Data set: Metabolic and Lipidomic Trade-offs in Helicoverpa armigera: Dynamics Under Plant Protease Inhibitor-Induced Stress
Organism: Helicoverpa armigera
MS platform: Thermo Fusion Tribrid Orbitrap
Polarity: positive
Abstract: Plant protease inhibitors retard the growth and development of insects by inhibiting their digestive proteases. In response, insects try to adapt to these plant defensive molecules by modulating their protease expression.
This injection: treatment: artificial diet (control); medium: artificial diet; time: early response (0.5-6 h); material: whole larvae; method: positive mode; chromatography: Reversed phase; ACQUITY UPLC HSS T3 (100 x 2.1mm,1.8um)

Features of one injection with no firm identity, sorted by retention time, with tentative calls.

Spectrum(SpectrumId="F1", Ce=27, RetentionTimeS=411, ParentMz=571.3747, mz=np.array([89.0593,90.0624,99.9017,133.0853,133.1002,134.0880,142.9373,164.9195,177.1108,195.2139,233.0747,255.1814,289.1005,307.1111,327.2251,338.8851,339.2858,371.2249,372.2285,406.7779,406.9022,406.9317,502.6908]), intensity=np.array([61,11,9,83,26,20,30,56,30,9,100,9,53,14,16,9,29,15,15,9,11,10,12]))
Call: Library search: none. Formula: undetermined. Low-mass fragments fit 133.1002 C10H13+, 133.0853 C6H13O3+, 89.0593 C4H9O2+. The spectrum may be mixed.

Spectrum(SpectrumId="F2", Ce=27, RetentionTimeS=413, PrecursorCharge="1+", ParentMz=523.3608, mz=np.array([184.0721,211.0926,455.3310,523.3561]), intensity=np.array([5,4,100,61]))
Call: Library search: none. Formula: undetermined.

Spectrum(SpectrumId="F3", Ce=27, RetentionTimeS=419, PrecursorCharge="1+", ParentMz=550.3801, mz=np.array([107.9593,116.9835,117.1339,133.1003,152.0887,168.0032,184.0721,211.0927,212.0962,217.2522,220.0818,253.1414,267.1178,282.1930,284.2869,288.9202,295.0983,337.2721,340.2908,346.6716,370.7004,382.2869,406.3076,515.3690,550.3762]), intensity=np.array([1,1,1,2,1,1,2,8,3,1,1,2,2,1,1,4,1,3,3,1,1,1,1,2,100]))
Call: The ion is C30H54NaO7+. What was isolated is the M+1 isotope of that ion.
